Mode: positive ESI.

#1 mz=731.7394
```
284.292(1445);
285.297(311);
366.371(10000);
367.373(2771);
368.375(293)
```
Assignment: Ion formula probably C48H95N2O2+. Retention 530 s.
Fragment ions: m/z 366.371 C24H48NO+

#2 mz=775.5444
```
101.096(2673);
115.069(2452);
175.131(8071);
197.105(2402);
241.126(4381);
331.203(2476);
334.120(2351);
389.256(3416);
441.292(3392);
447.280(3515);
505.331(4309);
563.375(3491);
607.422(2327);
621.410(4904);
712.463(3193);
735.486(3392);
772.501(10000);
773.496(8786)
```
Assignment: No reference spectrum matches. Formula: undetermined. Retention 530 s.

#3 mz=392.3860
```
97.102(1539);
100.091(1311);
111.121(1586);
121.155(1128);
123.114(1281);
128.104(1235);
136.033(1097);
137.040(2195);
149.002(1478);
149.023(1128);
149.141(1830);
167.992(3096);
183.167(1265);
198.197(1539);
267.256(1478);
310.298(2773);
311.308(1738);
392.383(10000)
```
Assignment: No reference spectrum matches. Formula: undetermined. Low-mass fragments fit 149.141 C5H17N4O+, 97.102 C7H13+. Retention 534 s.

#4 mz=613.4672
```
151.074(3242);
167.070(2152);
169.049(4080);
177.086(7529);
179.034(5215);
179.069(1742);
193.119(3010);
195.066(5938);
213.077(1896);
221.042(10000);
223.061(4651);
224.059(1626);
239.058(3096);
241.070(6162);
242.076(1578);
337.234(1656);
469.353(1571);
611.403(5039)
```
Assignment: Ion formula probably C35H65O8+. Retention 554 s.
Fragment ions: m/z 151.074 C9H11O2+; m/z 167.070 C9H11O3+; m/z 169.049 C8H9O4+; m/z 179.034 C9H7O4+; m/z 179.069 C10H11O3+; m/z 195.066 C10H11O4+; m/z 213.077 C10H13O5+; m/z 221.042 C11H9O5+; m/z 223.061 C11H11O5+; m/z 241.070 C11H13O6+; m/z 337.234 C20H33O4+; m/z 469.353 C27H49O6+

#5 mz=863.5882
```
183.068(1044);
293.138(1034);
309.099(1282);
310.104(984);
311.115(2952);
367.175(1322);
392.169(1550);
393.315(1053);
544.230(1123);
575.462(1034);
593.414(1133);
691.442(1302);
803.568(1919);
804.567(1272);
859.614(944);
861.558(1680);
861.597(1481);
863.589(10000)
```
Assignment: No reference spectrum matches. Formula: undetermined. Mass differences fit C2H4O2 to 803.568. Retention 583 s.

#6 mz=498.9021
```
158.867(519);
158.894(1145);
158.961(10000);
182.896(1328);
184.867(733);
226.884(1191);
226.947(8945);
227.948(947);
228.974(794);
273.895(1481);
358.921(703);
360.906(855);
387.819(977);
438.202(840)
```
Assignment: Likely inorganic or metal-containing ion. This scan alone may not settle the call. Retention 734 s.

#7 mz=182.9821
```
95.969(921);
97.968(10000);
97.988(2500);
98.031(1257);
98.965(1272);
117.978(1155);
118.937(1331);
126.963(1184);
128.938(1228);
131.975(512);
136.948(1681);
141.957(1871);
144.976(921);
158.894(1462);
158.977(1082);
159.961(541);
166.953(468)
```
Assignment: Likely inorganic or metal-containing ion. This scan alone may not settle the call. Retention 799 s.

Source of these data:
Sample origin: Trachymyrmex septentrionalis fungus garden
Acquired on: maXis
Study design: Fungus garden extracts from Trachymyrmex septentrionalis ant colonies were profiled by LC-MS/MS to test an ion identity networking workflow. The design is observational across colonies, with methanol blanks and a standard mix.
Latitude and longitude as deposited: 34.58 N, 78.45 W
Extract: dichloromethane-methanol 2:1
Material: fungus garden
Method: reverse phase C18, ESI positive, maXis Q-TOF
Title: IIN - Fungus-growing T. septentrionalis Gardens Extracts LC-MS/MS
